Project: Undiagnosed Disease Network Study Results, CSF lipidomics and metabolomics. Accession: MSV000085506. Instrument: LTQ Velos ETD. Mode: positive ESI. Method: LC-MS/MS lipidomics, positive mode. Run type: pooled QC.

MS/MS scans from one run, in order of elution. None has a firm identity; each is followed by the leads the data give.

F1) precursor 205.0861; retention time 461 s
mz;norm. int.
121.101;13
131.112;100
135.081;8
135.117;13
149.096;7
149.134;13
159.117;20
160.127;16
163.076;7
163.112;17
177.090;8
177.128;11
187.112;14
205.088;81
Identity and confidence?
Best ion formula, uncertain: C12H13O3+. This scan alone may not settle the call.

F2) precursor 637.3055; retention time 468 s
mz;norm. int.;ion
147.117;1;
239.047;1;
295.111;1;
337.025;7;C11H15O8P2+
393.087;16;C15H23O8P2+
469.119;4;C21H27O8P2+
525.181;39;C25H35O8P2+
581.244;100;C29H43O8P2+
637.307;13;C33H51O8P2+ (precursor)
Annotation?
Best ion formula, uncertain: C33H51O8P2+. This ion alone may not settle the call.

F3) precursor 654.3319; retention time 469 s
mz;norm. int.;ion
115.074;5;
130.839;4;
179.977;5;
184.074;4;C5H15NO4P+
226.797;4;
369.183;9;C19H30O5P+
393.087;9;C15H23O8P2+
426.978;4;
525.179;27;
526.146;5;
567.178;4;
581.243;100;C29H43O8P2+
598.271;9;C29H46NO8P2+
637.306;48;C33H51O8P2+
Annotation?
Best ion formula, uncertain: C33H54NO8P2+.
Chance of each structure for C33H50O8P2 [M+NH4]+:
  0.33 CC(C)(C)c1ccc(OP2(=O)OCC3(CO2)COP(=O)(Oc2ccc(C(C)(C)C)cc2C(C)(C)C)OC3)c(C(C)(C)C)c1
  0.67 not listed

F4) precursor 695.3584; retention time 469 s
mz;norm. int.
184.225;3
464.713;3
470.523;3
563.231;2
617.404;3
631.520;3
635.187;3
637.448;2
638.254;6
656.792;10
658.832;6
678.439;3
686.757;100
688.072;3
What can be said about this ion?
Best ion formula, uncertain: C35H57N2O8P2+. This ion alone may not settle the call. Much of the strong signal is not assigned to this ion.

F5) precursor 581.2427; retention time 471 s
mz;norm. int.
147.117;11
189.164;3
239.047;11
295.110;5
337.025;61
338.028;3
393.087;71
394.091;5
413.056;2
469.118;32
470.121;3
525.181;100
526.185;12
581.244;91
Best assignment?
Neutral losses: C4H8 to 525.181. Small ions: 147.117 C11H15+.

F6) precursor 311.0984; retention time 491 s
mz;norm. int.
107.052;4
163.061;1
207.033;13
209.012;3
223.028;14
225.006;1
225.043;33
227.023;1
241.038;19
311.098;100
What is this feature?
Reads as siloxane background ion.

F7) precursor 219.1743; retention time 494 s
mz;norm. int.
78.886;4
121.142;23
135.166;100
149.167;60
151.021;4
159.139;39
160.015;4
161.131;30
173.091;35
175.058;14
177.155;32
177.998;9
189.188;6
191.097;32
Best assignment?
Best ion formula, uncertain: C15H23O+. This scan alone may not settle the call.

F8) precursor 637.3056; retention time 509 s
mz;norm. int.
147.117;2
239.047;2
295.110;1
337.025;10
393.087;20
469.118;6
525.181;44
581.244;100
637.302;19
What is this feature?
Neutral losses: C4H8 to 581.244. Tentative formulas, best first: C33H51O8P2+ 0.42.

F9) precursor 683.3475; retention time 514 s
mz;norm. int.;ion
181.026;21;C5H10O5P+
227.048;4;C10H12O4P+
231.079;3;
259.110;8;C12H20O4P+
283.110;12;C14H20O4P+
313.121;29;C15H22O5P+
369.184;100;C19H30O5P+
487.129;4;C21H29O9P2+
543.192;35;C25H37O9P2+
571.223;33;C27H41O9P2+
599.255;31;C29H45O9P2+
627.286;68;C31H49O9P2+
655.317;8;C33H53O9P2+
683.349;32;C35H57O9P2+ (precursor)
What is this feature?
Best ion formula, uncertain: C35H57O9P2+. This ion alone may not settle the call.

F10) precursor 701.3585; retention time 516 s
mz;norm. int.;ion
101.060;1;
189.032;15;C7H10O4P+
241.063;22;C11H14O4P+
245.094;38;C11H18O4P+
297.125;2;
301.157;3;
313.156;1;
315.137;2;
345.147;2;
371.199;2;
401.210;100;C20H34O6P+
701.360;2;C35H59O10P2+ (precursor)
Identity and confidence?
Best ion formula, uncertain: C35H59O10P2+.

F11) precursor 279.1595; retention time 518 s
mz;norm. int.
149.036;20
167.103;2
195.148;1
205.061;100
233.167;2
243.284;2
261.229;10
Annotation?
The ion is C16H23O4+. This scan alone may not settle the call. Much of the strong signal is not assigned to this ion.

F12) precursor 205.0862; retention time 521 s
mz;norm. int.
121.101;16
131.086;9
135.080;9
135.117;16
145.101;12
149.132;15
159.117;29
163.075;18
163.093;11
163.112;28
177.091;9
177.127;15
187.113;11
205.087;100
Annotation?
Best ion formula, uncertain: C12H13O3+. This scan alone may not settle the call.

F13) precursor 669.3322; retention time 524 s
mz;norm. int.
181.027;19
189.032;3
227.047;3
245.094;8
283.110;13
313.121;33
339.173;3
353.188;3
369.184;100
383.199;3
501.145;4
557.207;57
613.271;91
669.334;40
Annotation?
Neutral losses: C4H8 to 613.271. Tentative formulas, best first: C34H55O9P2+ 0.22.

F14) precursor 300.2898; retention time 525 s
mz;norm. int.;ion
95.085;12;C7H11+
97.101;4;
109.101;9;C8H13+
111.117;1;
123.117;6;C9H15+
125.133;1;
137.133;3;
151.148;1;
221.227;1;
239.237;10;C16H31O+
282.280;29;C18H36NO+
283.264;97;C18H35O2+
300.290;100;C18H38NO2+ (precursor)
What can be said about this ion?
[M+H]+ of C18H37NO2; probably Palmitoylethanolamide, CCCCCCCCCCCCCCCC(=O)NCCO or a near isomer. Likely class: Organonitrogen compounds.
Chance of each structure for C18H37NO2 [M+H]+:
  0.75 Palmitoylethanolamide, CCCCCCCCCCCCCCCC(=O)NCCO
  0.04 2-aminoethyl hexadecanoate, CCCCCCCCCCCCCCCC(=O)OCCN
  0.21 not listed

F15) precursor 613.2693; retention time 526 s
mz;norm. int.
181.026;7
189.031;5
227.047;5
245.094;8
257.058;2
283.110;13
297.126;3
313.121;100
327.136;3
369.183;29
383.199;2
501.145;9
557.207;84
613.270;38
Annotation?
Neutral losses: C4H8 to 557.207. Tentative formulas, best first: C30H47O9P2+ 0.38.

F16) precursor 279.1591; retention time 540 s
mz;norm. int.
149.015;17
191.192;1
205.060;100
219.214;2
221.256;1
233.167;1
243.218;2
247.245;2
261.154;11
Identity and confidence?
The ion is C16H23O4+. This scan alone may not settle the call. Much of the strong signal is not assigned to this ion.

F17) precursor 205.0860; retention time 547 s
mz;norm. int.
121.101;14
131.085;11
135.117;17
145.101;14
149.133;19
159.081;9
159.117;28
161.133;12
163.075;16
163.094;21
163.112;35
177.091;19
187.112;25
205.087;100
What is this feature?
Best ion formula, uncertain: C12H13O3+. This scan alone may not settle the call.

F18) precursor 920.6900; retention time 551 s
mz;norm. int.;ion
97.101;7;C7H13+
111.117;5;C8H15+
117.091;17;C6H13O2+
125.133;2;
131.071;8;C6H11O3+
133.086;100;C6H13O3+
135.102;2;
161.117;3;
175.097;5;C8H15O4+
177.112;34;C8H17O4+
221.139;6;C10H21O5+
269.284;2;
313.311;4;C20H41O2+
920.693;2;C46H98NO16+ (precursor)
Annotation?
Likely formula C46H94O16 ([M+NH4]+, ion C46H98NO16+).
Chance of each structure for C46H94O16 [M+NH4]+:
  0.45 CCCCCCCCCCCCCCCCOCCOCCOCCOCCOCCOCCOCCOCCOCCOCCOCCOCCOCCOCCOCCO
  0.55 not listed

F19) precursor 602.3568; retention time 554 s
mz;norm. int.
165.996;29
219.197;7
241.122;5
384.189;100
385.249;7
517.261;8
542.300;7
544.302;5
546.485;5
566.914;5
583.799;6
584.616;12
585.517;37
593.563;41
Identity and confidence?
The ion is C34H49N3NaO5+. This scan alone may not settle the call.

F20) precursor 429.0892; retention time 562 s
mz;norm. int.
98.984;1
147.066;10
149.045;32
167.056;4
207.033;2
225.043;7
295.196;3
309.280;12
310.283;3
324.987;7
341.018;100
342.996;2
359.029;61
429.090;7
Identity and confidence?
Reads as siloxane background ion.

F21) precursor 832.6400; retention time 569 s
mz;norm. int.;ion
97.101;7;C7H13+
111.117;5;C8H15+
117.091;14;C6H13O2+
125.132;2;
131.070;7;C6H11O3+
133.086;100;C6H13O3+
135.102;3;
161.117;3;
175.097;5;C8H15O4+
177.112;34;C8H17O4+
221.138;5;C10H21O5+
269.284;2;
313.311;5;C20H41O2+
832.639;2;C42H90NO14+ (precursor)
Identity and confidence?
[M+NH4]+ of C42H86O14; a weak lead is CCCCCCCCCCCCCCCCOCCOCCOCCOCCOCCOCCOCCOCCOCCOCCOCCOCCOCCO or something close to it.
Chance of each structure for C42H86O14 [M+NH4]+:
  0.56 CCCCCCCCCCCCCCCCOCCOCCOCCOCCOCCOCCOCCOCCOCCOCCOCCOCCOCCO
  0.44 not listed

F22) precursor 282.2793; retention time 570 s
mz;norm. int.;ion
95.085;8;C7H11+
97.101;12;C7H13+
109.101;7;C8H13+
111.117;8;C8H15+
114.091;9;C6H12NO+
121.101;6;C9H13+
128.107;8;C7H14NO+
135.117;11;C10H15+
142.123;6;C8H16NO+
149.133;9;C11H17+
163.148;6;
247.243;34;C18H31+
265.253;31;C18H33O+
282.280;100;C18H36NO+ (precursor)
What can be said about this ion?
Tentatively the lipid FA 18:1 amide (C18H35NO, [M+H]+).

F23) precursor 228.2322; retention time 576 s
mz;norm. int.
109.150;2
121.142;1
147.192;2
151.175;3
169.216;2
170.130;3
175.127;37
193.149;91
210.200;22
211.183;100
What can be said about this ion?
The ion is C14H30NO+. This scan alone may not settle the call. Much of the strong signal is not assigned to this ion.

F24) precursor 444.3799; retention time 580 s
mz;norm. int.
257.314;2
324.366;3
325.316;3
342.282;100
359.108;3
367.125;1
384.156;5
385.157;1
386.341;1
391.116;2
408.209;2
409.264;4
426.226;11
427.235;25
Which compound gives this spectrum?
Best ion formula, uncertain: C24H50N3O4+. This scan alone may not settle the call. Much of the strong signal is not assigned to this ion.

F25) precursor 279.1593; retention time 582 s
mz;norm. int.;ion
110.061;2;
115.938;1;
123.118;2;
125.902;2;
149.024;100;C8H5O3+
157.854;1;
185.166;1;
199.212;2;
221.199;1;
223.171;3;
261.221;2;
279.157;10;C16H23O4+ (precursor)
Best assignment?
[M+H]+ of C16H22O4; a weak lead is Dibutyl phthalate, CCCCOC(=O)c1ccccc1C(=O)OCCCC or something close to it. Likely class: Benzene and substituted derivatives.
Chance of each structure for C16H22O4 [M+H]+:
  0.51 Dibutyl phthalate, CCCCOC(=O)c1ccccc1C(=O)OCCCC
  0.07 Diisobutyl phthalate, CC(C)COC(=O)c1ccccc1C(=O)OCC(C)C
  0.05 MEHP, CCCCC(CC)COC(=O)c1ccccc1C(=O)O
  0.37 not listed

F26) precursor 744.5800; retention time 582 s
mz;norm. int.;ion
97.101;8;C7H13+
111.117;6;C8H15+
117.091;13;C6H13O2+
125.133;2;
131.071;5;C6H11O3+
133.086;100;C6H13O3+
161.117;2;
175.097;4;
177.112;35;C8H17O4+
221.139;6;C10H21O5+
269.284;3;
313.311;6;C20H41O2+
357.337;3;
744.587;2;C38H82NO12+ (precursor)
Identity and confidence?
[M+NH4]+ of C38H78O12; a weak lead is CCCCCCCCCCCCCCCCOCCOCCOCCOCCOCCOCCOCCOCCOCCOCCOCCO or something close to it. Likely class: Organooxygen compounds.
Chance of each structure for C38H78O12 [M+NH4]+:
  0.62 CCCCCCCCCCCCCCCCOCCOCCOCCOCCOCCOCCOCCOCCOCCOCCOCCO
  0.38 not listed

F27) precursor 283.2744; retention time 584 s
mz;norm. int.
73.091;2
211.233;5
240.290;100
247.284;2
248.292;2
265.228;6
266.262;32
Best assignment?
Best ion formula, uncertain: C17H35N2O+. This scan alone may not settle the call. Much of the strong signal is not assigned to this ion.

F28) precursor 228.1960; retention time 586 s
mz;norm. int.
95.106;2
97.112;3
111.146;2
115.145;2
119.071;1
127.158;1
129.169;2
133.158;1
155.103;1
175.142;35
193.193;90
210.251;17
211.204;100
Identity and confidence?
Best ion formula, uncertain: C13H26NO2+. This scan alone may not settle the call. Much of the strong signal is not assigned to this ion.

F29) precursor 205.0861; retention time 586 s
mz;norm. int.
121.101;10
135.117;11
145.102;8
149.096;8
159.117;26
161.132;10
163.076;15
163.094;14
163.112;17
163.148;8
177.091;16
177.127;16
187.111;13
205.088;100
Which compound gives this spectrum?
Best ion formula, uncertain: C12H13O3+. This scan alone may not settle the call.
